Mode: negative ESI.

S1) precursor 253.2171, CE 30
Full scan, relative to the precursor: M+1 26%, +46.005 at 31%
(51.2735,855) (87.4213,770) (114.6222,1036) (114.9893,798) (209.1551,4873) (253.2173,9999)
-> Likely formula C16H30O2 ([M-H]-, ion C16H29O2-). This scan alone may not settle the call. It comes off at 3.6 min.
Annotated peaks: 253.2173: precursor; 209.1551: C13H21O2- loss of C3H8

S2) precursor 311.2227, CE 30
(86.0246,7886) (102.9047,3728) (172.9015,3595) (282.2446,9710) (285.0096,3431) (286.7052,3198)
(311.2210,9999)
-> Ion formula probably C18H31O4-. This scan alone may not settle the call. The spectrum may be mixed. It comes off at 3.6 min.

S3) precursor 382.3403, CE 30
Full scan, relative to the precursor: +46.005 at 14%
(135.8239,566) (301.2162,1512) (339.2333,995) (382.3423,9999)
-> Ion formula probably C24H45O3-. What was isolated is the M+1 isotope of that ion. It comes off at 3.7 min.

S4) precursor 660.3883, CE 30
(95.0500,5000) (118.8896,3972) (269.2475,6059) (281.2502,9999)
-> Ion formula probably C33H59NO10P-. This scan alone may not settle the call. It comes off at 3.7 min.

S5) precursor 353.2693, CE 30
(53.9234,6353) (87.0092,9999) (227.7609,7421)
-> Ion formula C21H37O4-; adduct and structure open. The spectrum may be mixed. It comes off at 3.6 min.

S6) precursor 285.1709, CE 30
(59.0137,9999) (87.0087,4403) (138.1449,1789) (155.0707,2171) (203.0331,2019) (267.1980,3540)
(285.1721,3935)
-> Unassigned. The spectrum may be mixed. It comes off at 3.7 min.

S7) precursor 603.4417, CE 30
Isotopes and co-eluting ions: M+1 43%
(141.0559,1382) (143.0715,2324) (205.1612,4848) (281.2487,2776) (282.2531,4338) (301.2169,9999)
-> Ion formula probably C40H59O4-. It comes off at 3.6 min.
Annotated peaks: 301.2169: C20H29O2-; 281.2487: C18H33O2-; 143.0715: C7H11O3-; 141.0559: C7H9O3-

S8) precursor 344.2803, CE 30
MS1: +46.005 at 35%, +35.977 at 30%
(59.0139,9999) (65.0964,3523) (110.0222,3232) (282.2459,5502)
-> Ion formula C19H38NO4-; adduct and structure open. It comes off at 3.6 min.

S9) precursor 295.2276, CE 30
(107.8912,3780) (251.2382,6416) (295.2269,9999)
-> Ion formula probably C18H31O3-. Another ion of the same compound would help confirm this. The spectrum may be mixed. It comes off at 3.7 min.
Annotated peaks: 295.2269: precursor; 251.2382: C17H31O- loss of CO2

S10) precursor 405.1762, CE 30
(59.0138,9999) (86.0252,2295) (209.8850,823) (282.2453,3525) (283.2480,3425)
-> Ion formula probably C18H29O10-. This scan alone may not settle the call. The spectrum may be mixed. It comes off at 3.6 min.
Annotated peaks: 59.0138: C2H3O2-

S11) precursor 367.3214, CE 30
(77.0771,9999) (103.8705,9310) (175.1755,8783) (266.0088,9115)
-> Ion formula C23H43O3-; adduct and structure open. This scan alone may not settle the call. The spectrum may be mixed. It comes off at 3.7 min.

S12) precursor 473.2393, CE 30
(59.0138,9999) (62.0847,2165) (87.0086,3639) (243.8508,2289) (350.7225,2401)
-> Candidate ion formulas, none certain: C23H37O10- 0.27. The spectrum may be mixed. It comes off at 3.6 min.

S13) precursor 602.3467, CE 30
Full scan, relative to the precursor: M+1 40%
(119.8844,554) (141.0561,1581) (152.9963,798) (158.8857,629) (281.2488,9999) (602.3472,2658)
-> Candidate ion formulas, none certain: C30H53NO9P- 0.15. It comes off at 3.6 min.

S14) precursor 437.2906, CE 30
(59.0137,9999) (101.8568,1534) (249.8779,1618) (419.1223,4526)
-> Ion formula probably C25H41O6-. It comes off at 3.6 min.
Annotated peaks: 59.0137: C2H3O2-

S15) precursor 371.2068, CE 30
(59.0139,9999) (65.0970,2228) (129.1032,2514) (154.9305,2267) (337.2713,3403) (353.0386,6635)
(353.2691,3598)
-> Ion formula probably C19H31O7-. Much of the strong signal is not assigned to this ion. The spectrum may be mixed. It comes off at 3.7 min.

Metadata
Source: Caenorhabditis elegans
Mass spectrometer: Thermo Orbitrap ID-X Tribrid
Preparation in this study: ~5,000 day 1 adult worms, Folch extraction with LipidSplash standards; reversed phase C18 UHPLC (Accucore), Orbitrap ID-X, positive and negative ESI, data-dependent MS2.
Medium: NGM plates with OP50, 51 mM NaCl
Time: day 1 adult
Method: negative mode lipidomics, C18
Material: whole worms (day 1 adults)
Genotype: osm-8(dr170) mutant
Data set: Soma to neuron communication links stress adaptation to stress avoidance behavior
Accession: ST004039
